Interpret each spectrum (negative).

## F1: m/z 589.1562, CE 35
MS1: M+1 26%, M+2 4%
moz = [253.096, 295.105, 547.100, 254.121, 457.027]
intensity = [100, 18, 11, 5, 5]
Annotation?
Composition C28H29O14-; not identified further. A better scan would help confirm this. Some main peaks are unassigned, so the spectrum may be mixed. RT = 53.8 min

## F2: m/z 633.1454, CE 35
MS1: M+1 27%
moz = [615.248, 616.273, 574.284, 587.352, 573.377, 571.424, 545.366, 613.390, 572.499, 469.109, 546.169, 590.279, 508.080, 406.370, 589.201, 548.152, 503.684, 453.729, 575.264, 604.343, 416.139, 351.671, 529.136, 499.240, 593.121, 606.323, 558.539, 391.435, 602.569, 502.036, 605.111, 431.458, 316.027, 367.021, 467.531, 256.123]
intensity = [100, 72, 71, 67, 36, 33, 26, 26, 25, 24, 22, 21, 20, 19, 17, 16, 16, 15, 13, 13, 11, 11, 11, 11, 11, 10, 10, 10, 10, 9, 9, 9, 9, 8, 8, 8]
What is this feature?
Best ion formula, uncertain: C29H29O16-. A better scan would help confirm this. Some main peaks are unassigned, so the spectrum may be mixed. RT = 53.8 min

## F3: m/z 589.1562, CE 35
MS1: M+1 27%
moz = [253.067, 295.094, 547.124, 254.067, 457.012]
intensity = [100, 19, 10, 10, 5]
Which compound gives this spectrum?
Likely formula C28H30O14 ([M-H]-, ion C28H29O14-). A better scan would help confirm this. Confidence 0.92. RT = 53.8 min

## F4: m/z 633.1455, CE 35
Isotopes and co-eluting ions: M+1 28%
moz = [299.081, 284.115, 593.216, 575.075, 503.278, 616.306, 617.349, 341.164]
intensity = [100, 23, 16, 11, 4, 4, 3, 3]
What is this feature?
Best ion formula, uncertain: C29H29O16-. A better scan would help confirm this. Some main peaks are unassigned, so the spectrum may be mixed. RT = 53.8 min

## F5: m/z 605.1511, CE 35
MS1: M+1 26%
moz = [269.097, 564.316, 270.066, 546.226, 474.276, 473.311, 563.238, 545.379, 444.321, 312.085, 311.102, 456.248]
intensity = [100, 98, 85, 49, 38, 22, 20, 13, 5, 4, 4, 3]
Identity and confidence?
Composition C28H29O15-; not identified further. A better scan would help confirm this. Some main peaks are unassigned, so the spectrum may be mixed. RT = 53.8 min

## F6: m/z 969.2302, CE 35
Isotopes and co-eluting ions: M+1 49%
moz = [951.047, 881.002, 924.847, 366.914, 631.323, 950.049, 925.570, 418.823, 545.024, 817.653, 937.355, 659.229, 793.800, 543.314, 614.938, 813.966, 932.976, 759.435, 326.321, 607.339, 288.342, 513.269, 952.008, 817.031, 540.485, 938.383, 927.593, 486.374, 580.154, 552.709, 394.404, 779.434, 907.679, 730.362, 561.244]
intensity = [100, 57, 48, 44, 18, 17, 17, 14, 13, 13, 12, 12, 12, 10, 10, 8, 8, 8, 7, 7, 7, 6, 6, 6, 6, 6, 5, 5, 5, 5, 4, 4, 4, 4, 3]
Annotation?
Best ion formula, uncertain: C45H45O24-. Some main peaks are unassigned, so the spectrum may be mixed. RT = 53.9 min

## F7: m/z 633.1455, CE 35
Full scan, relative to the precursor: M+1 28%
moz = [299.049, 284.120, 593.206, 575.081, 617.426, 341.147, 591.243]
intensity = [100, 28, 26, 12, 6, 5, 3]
ann = ["", "C21H16O-•", "", "", "", "", ""]
Which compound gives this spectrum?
Best ion formula, uncertain: C29H29O16-. Confidence 0.55. RT = 53.9 min

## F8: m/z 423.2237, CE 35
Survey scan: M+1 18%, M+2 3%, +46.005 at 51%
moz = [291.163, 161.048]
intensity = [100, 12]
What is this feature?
Ranked ion formulas (unconfirmed): C20H31N4O6- 0.16. RT = 53.9 min

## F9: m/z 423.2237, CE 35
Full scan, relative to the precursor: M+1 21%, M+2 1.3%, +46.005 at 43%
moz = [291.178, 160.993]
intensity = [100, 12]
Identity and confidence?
Best ion formula, uncertain: C19H35O10-. Some main peaks are unassigned, so the spectrum may be mixed. RT = 53.9 min

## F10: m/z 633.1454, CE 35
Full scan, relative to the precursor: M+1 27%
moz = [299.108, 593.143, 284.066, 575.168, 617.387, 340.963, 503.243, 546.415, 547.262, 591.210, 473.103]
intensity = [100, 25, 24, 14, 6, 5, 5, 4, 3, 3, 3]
ann = ["C21H15O2-", "", "", "", "", "C8H5O15-", "", "", "", "", ""]
Annotation?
Best ion formula, uncertain: C29H29O16-. A better scan would help confirm this. Confidence 0.89. RT = 53.9 min

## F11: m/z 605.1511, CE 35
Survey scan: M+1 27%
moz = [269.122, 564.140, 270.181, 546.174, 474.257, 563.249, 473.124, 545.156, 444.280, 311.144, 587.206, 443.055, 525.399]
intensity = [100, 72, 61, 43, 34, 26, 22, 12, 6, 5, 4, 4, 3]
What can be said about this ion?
Composition C28H29O15-; not identified further. A better scan would help confirm this. Some main peaks are unassigned, so the spectrum may be mixed. RT = 53.9 min

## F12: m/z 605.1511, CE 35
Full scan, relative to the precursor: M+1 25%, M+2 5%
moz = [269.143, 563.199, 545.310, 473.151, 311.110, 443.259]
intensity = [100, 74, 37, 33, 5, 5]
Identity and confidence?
Composition C28H29O15-; not identified further. A better scan would help confirm this. Some main peaks are unassigned, so the spectrum may be mixed. RT = 54.0 min

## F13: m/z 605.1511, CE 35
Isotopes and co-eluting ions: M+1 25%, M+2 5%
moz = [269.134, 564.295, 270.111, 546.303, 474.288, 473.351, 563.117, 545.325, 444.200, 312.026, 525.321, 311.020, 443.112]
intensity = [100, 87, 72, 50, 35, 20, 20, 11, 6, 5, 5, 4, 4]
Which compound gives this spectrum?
Composition C28H29O15-; not identified further. A better scan would help confirm this. Some main peaks are unassigned, so the spectrum may be mixed. RT = 54.0 min

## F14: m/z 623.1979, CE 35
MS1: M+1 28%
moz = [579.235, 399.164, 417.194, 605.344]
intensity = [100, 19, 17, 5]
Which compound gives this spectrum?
Best ion formula, uncertain: C29H35O15-. A better scan would help confirm this. Some main peaks are unassigned, so the spectrum may be mixed. RT = 54.0 min

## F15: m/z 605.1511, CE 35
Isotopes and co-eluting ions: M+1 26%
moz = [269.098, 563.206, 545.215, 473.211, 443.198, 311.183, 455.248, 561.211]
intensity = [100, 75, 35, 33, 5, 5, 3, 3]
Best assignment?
Composition C28H29O15-; not identified further. A better scan would help confirm this. Some main peaks are unassigned, so the spectrum may be mixed. RT = 54.0 min

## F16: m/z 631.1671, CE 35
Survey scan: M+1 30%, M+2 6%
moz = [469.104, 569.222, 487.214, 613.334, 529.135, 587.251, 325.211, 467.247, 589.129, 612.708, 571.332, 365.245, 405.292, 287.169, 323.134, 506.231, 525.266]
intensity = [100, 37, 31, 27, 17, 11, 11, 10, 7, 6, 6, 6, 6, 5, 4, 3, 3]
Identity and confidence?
Ranked ion formulas (unconfirmed): C22H37N2O15P2- 0.15. RT = 54.1 min

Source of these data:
Listed for the study as a whole: Petroselinum crispum, blank sample
Mass spectrometer: LTQ-FT (Thermo Fisher Scientific)
Sample: treatment: greenhouse grown, 34S labeled; cultivar: Paramount; organism: Petroselinum crispum; tissue: shoot
Dataset: LC-MS analysis of parsley
Repository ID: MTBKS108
